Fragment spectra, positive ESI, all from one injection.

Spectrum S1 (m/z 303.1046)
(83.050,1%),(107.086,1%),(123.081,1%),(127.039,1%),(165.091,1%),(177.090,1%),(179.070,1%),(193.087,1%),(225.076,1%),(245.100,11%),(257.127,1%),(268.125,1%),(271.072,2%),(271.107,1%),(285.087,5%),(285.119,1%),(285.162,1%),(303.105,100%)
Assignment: C11H20NaO8+; most likely C11H20O8 as [M+Na]+. No structure assigned. Estimated probability 0.87. Eluted at 207 s.
Possible structures for C11H20O8 [M+Na]+ (probability): COC(=O)COCCOCCOCCOCC(=O)O, p=11%; none of these, p=89%
Fragment ions: 83.050 = C5H7O+; 107.086 = C8H11+ (loss of C3H9NaO8); 123.081 = C8H11O+ (loss of C3H9NaO7); 127.039 = C6H7O3+ (loss of C5H13NaO5); 165.091 = C10H13O2+ (loss of CH7NaO6); 179.070 = C10H11O3+ (loss of CH9NaO5); 225.076 = C11H13O5+ (loss of H7NaO3); 245.100 = C9H18NaO6+ (loss of C2H2O2); 303.105 = C11H20NaO8+ (precursor)

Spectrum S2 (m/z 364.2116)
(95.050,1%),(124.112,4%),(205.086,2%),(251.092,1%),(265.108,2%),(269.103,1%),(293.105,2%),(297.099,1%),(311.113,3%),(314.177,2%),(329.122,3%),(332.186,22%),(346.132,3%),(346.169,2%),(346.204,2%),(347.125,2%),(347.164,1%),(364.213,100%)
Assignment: C20H30NO5+; most likely C20H29NO5 as [M+H]+. No structure assigned. Estimated probability 0.75. Eluted at 209 s.
Fragment ions: 95.050 = C6H7O+; 124.112 = C8H14N+; 205.086 = C12H13O3+ (loss of C8H17NO2); 251.092 = C13H15O5+ (loss of C7H15N); 265.108 = C14H17O5+ (loss of C6H13N); 314.177 = C19H24NO3+ (loss of CH6O2); 332.186 = C19H26NO4+ (loss of CH4O); 364.213 = C20H30NO5+ (precursor)

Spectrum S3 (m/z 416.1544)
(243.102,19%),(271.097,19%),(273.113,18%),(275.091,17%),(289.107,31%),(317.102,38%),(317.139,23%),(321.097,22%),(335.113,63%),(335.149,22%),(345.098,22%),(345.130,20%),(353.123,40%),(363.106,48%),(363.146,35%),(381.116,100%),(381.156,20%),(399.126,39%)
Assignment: C18H26NO10+; most likely C18H22O10 as [M+NH4]+. No structure assigned. Estimated probability 0.97. Eluted at 214 s.
Fragment ions: 243.102 = C15H15O3+ (loss of C3H11NO7); 271.097 = C16H15O4+ (loss of C2H11NO6); 273.113 = C16H17O4+ (loss of C2H9NO6); 275.091 = C15H15O5+ (loss of C3H11NO5); 289.107 = C16H17O5+ (loss of C2H9NO5); 317.102 = C17H17O6+ (loss of CH9NO4); 321.097 = C16H17O7+ (loss of C2H9NO3); 335.113 = C17H19O7+ (loss of CH7NO3); 345.098 = C18H17O7+ (loss of H9NO3); 353.123 = C17H21O8+ (loss of CH5NO2); 363.106 = C18H19O8+ (loss of 2 H2O + NH3)

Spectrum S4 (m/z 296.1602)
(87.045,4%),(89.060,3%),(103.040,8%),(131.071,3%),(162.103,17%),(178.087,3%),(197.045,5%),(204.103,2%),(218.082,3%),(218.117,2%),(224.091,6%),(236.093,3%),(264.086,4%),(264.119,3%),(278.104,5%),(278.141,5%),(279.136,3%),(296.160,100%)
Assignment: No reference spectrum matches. Tentative formulas, best first: C14H22N3O4+ (65% of fragment height). Top candidate: [M+H]+ of C14H21N3O4. Under C14H22N3O4+: main product ions: 236.093 C12H14NO4+, 224.091 C11H14NO4+, 218.117 C13H16NO2+, 218.082 C12H12NO3+, 204.103 C12H14NO2+, 178.087 C10H12NO2+, 162.103 C9H12N3+, 131.071 C6H11O3+, 103.040 C4H7O3+, 87.045 C4H7O2+. Eluted at 214 s.

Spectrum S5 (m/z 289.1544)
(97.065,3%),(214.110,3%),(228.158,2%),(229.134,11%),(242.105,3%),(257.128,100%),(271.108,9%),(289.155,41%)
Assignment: Tentatively COC(=O)c1ccc(C)cc1C1=NC(C)(C(C)C)C(=O)N1 (C16H20N2O3, [M+H]+). Estimated probability 0.62. Eluted at 222 s.
Possible structures for C16H20N2O3 [M+H]+ (probability): COC(=O)c1ccc(C)cc1C1=NC(C)(C(C)C)C(=O)N1, p=62%; Imazamethabenz methyl (meta), COC(=O)c1cc(C)ccc1C1=NC(C)(C(C)C)C(=O)N1, p=16%; Rollipyrrole, C=CC1=C(C)C(=O)NC1(C=C1NC(=O)C(CC)=C1C)OC, p=6%; CCC1=C(C)C(=O)NC1=Cc1[nH]c(C)c(C(=O)OC)c1C, p=4%; none of these, p=12%
Fragment ions: 229.134 = C14H17N2O+ (loss of C2H4O2); 257.128 = C15H17N2O2+ (loss of CH4O); 289.155 = C16H21N2O3+ (precursor)

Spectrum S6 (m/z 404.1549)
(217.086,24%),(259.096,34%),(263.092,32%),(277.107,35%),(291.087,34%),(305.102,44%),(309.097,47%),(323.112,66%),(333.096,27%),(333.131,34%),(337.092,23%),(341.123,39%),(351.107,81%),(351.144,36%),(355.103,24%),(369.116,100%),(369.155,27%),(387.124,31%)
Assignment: C17H26NO10+; most likely C17H22O10 as [M+NH4]+. No structure assigned. Estimated probability 0.91. Eluted at 223 s.
Fragment ions: 217.086 = C13H13O3+ (loss of C4H13NO7); 259.096 = C15H15O4+ (loss of C2H11NO6); 263.092 = C14H15O5+ (loss of C3H11NO5); 277.107 = C15H17O5+ (loss of C2H9NO5); 291.087 = C15H15O6+ (loss of C2H11NO4); 305.102 = C16H17O6+ (loss of CH9NO4); 309.097 = C15H17O7+ (loss of C2H9NO3); 323.112 = C16H19O7+ (loss of CH7NO3); 333.096 = C17H17O7+ (loss of H9NO3); 337.092 = C16H17O8+ (loss of CH9NO2); 341.123 = C16H21O8+ (loss of CH5NO2); 351.107 = C17H19O8+ (loss of 2 H2O + NH3); 355.103 = C16H19O9+ (loss of CH7NO)

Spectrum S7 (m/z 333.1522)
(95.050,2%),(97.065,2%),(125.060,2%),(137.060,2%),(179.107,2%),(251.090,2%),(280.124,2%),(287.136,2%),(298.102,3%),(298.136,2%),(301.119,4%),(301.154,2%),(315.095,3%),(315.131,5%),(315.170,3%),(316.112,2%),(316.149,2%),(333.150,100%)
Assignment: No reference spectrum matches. Formula: undetermined. Fragments with one fitting formula: 125.060 C7H9O2+, 97.065 C6H9O+, 95.050 C6H7O+. Eluted at 227 s.

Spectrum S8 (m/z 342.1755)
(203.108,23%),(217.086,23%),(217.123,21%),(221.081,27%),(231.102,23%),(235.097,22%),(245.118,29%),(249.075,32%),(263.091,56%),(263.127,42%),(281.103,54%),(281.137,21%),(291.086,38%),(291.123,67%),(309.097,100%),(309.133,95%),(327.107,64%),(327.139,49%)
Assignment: Ion formula C13H28NO9+; adduct and structure open. A better scan would help confirm this. Some main peaks are unassigned, so the spectrum may be mixed. Eluted at 230 s.

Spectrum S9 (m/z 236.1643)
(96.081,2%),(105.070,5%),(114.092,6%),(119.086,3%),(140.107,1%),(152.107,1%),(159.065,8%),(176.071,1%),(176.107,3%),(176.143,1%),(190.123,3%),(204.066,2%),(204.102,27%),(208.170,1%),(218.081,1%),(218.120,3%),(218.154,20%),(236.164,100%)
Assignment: Ion formula C14H22NO2+; adduct and structure open. Estimated probability 1.00. Eluted at 233 s.
Fragment ions: 96.081 = C6H10N+ (loss of C8H12O2); 105.070 = C8H9+ (loss of C6H13NO2); 114.092 = C6H12NO+ (loss of C8H10O); 119.086 = C9H11+ (loss of C5H11NO2); 152.107 = C9H14NO+ (loss of C5H8O); 176.107 = C11H14NO+ (loss of C3H8O); 176.143 = C12H18N+ (loss of C2H4O2); 190.123 = C12H16NO+ (loss of C2H6O); 208.170 = C13H22NO+ (loss of CO); 218.154 = C14H20NO+ (loss of H2O); 236.164 = C14H22NO2+ (precursor)

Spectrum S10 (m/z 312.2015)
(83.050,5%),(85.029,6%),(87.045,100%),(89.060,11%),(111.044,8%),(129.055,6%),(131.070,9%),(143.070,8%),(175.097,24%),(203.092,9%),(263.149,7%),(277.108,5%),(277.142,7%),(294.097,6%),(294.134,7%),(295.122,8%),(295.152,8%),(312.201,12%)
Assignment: C13H30NO7+; most likely C13H26O7 as [M+NH4]+. No structure assigned. Estimated probability 0.89. Eluted at 236 s.
Fragment ions: 83.050 = C5H7O+; 85.029 = C4H5O2+; 87.045 = C4H7O2+; 89.060 = C4H9O2+; 111.044 = C6H7O2+; 129.055 = C6H9O3+ (loss of C7H21NO4); 131.070 = C6H11O3+ (loss of C7H19NO4); 143.070 = C7H11O3+ (loss of C6H19NO4); 263.149 = C12H23O6+ (loss of CH7NO); 312.201 = C13H30NO7+ (precursor)

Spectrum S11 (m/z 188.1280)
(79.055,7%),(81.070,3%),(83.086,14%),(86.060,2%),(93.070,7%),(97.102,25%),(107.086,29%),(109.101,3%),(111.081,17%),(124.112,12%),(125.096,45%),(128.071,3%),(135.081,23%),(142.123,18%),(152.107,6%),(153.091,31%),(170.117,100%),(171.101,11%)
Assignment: Tentatively 9-amino-9-oxononanoic acid, NC(=O)CCCCCCCC(=O)O (C9H17NO3, [M+H]+). Likely class: Fatty Acyls. Estimated probability 0.53. Eluted at 243 s.
Possible structures for C9H17NO3 [M+H]+ (probability): 9-amino-9-oxononanoic acid, NC(=O)CCCCCCCC(=O)O, p=53%; 8-amino-7-oxononanoic acid, CC(N)C(=O)CCCCCC(=O)O, p=7%; 8-amino-2-methyl-8-oxooctanoic acid, CC(CCCCCC(N)=O)C(=O)O, p=5%; none of these, p=35%
Fragment ions: 79.055 = C6H7+ (loss of C3H11NO3); 83.086 = C6H11+ (loss of C3H7NO3); 93.070 = C7H9+ (loss of C2H9NO3); 97.102 = C7H13+ (loss of C2H5NO3); 107.086 = C8H11+ (loss of CH7NO3); 111.081 = C7H11O+ (loss of C2H7NO2); 124.112 = C8H14N+ (loss of CH2O2 + H2O); 125.096 = C8H13O+ (loss of CH5NO2); 135.081 = C9H11O+ (loss of 2 H2O + NH3); 142.123 = C8H16NO+ (loss of CH2O2); 152.107 = C9H14NO+ (loss of 2 H2O); 153.091 = C9H13O2+ (loss of H2O + NH3); 170.117 = C9H16NO2+ (loss of H2O); 171.101 = C9H15O3+ (loss of NH3)

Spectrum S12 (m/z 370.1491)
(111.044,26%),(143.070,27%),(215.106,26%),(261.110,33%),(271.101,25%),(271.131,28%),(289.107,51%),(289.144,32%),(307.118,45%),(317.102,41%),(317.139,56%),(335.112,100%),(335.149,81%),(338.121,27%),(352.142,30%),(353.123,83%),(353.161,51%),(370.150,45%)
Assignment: C17H24NO8+; most likely C17H20O8 as [M+NH4]+. No structure assigned. Estimated probability 0.86. Eluted at 247 s.
Fragment ions: 111.044 = C6H7O2+; 143.070 = C7H11O3+; 289.107 = C16H17O5+ (loss of CH7NO3); 307.118 = C16H19O6+ (loss of CH5NO2); 317.102 = C17H17O6+ (loss of 2 H2O + NH3); 335.112 = C17H19O7+ (loss of H2O + NH3); 353.123 = C17H21O8+ (loss of NH3); 370.150 = C17H24NO8+ (precursor)

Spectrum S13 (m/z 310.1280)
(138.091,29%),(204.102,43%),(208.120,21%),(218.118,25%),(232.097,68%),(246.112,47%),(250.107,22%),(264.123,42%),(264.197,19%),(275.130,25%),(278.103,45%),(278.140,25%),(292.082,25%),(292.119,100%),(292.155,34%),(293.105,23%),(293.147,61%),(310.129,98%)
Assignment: C15H20NO6+; most likely C15H19NO6 as [M+H]+. No structure assigned. Estimated probability 0.83. Eluted at 248 s.
Fragment ions: 138.091 = C8H12NO+ (loss of C7H8O5); 204.102 = C12H14NO2+ (loss of C3H6O4); 218.118 = C13H16NO2+ (loss of C2H4O4); 232.097 = C13H14NO3+ (loss of C2H6O3); 246.112 = C14H16NO3+ (loss of CH2O2 + H2O); 250.107 = C13H16NO4+ (loss of C2H4O2); 264.123 = C14H18NO4+ (loss of CH2O2); 278.103 = C14H16NO5+ (loss of CH4O); 292.119 = C15H18NO5+ (loss of H2O); 310.129 = C15H20NO6+ (precursor)

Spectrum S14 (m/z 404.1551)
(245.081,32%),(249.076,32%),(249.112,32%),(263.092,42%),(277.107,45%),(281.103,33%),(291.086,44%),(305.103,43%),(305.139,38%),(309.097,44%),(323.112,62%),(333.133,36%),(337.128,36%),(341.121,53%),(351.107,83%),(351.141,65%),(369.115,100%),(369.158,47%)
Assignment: C17H26NO10+; most likely C17H22O10 as [M+NH4]+. No structure assigned. Estimated probability 0.91. Eluted at 250 s.
Fragment ions: 245.081 = C14H13O4+ (loss of C3H13NO6); 249.112 = C14H17O4+ (loss of C3H9NO6); 263.092 = C14H15O5+ (loss of C3H11NO5); 277.107 = C15H17O5+ (loss of C2H9NO5); 281.103 = C14H17O6+ (loss of C3H9NO4); 291.086 = C15H15O6+ (loss of C2H11NO4); 305.103 = C16H17O6+ (loss of CH9NO4); 309.097 = C15H17O7+ (loss of C2H9NO3); 323.112 = C16H19O7+ (loss of CH7NO3); 351.107 = C17H19O8+ (loss of 2 H2O + NH3)

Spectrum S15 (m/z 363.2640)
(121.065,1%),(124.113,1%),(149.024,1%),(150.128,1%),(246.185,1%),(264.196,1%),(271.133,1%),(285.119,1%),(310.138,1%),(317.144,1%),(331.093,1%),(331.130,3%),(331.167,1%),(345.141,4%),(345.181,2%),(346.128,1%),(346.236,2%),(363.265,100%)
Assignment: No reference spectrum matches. Formula: undetermined. Fragments with one fitting formula: 150.128 C10H16N+, 124.113 C8H14N+, 121.065 C8H9O+. Eluted at 251 s.

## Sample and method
MS platform: Q Exactive
Study design: Marine dissolved organic matter from surface seawater at a pier was analysed by two-dimensional LC-MS/MS. Fractions from the first-dimension separation and pooled samples were measured, with blanks for background.
Run type: pooled QC
Method: acidic mobile phase
Title: 2D-DOM I
